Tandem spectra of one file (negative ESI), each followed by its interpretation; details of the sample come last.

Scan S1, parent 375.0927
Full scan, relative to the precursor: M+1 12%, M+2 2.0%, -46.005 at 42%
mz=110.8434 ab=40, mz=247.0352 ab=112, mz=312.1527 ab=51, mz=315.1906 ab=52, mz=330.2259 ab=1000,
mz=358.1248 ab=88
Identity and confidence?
Ion formula probably C15H19O11-. This scan alone may not settle the call. Much of the strong signal is not assigned to this ion. It comes off at 30.9 min. Collision energy 35.

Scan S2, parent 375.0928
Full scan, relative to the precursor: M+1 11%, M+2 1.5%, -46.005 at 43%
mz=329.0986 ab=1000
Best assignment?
Ion formula probably C15H19O11-. This scan alone may not settle the call. Much of the strong signal is not assigned to this ion. It comes off at 30.8 min. Collision energy 35.

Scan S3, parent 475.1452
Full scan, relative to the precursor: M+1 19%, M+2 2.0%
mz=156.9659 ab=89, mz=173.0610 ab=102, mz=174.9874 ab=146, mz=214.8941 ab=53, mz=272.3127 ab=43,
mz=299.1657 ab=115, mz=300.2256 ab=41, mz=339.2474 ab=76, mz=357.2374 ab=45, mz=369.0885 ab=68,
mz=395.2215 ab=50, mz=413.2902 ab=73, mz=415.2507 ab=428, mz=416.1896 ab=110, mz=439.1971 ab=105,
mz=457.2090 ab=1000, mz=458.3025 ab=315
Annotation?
Ion formula probably C20H27O13-. This scan alone may not settle the call. Much of the strong signal is not assigned to this ion. It comes off at 30.7 min. Collision energy 35.

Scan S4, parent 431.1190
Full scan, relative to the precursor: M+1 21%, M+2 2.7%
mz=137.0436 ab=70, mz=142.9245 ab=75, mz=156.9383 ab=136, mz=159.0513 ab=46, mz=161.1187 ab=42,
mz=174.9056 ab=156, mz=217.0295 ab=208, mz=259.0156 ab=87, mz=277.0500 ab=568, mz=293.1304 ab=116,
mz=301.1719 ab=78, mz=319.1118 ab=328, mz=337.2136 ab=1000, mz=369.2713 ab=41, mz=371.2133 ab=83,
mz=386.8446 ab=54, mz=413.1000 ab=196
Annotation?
Ion formula C18H23O12-; adduct and structure open. This scan alone may not settle the call. Much of the strong signal is not assigned to this ion. It comes off at 30.7 min. Collision energy 35.

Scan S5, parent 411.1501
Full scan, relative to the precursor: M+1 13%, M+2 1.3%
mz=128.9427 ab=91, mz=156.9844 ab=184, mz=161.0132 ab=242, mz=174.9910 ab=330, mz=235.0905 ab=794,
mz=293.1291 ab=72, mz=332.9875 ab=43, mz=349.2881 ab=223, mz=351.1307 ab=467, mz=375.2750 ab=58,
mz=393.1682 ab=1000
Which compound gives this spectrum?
Ion formula probably C16H27O12-. This scan alone may not settle the call. Much of the strong signal is not assigned to this ion. It comes off at 30.9 min. Collision energy 35.

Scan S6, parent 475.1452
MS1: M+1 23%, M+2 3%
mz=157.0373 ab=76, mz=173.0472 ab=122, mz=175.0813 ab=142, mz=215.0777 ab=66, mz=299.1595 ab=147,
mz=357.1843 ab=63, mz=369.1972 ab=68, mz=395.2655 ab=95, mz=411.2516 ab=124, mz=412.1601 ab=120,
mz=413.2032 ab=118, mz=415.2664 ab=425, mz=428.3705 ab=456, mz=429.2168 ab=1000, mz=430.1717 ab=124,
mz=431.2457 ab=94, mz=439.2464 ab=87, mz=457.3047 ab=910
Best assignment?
Ion formula probably C20H27O13-. This scan alone may not settle the call. Much of the strong signal is not assigned to this ion. It comes off at 30.6 min. Collision energy 35.

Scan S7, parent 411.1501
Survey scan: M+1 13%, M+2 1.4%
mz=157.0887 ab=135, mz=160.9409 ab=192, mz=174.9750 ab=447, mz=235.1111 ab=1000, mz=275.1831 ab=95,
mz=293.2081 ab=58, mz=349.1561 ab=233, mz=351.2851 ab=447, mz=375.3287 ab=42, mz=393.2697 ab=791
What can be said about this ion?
Ion formula probably C16H27O12-. This scan alone may not settle the call. Much of the strong signal is not assigned to this ion. It comes off at 30.8 min. Collision energy 35.

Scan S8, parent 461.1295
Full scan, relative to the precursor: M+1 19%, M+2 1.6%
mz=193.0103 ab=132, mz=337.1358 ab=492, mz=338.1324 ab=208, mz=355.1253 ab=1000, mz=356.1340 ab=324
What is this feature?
Formula: undetermined. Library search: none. It comes off at 30.8 min. Collision energy 35.

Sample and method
Listed for the study as a whole: Petroselinum crispum, blank sample
MS platform: LTQ-FT (Thermo Fisher Scientific)
Sample: organism: Petroselinum crispum; tissue: root; cultivar: Paramount; treatment: cultivation shelf grown, 34S labeled
Title: LC-MS analysis of parsley
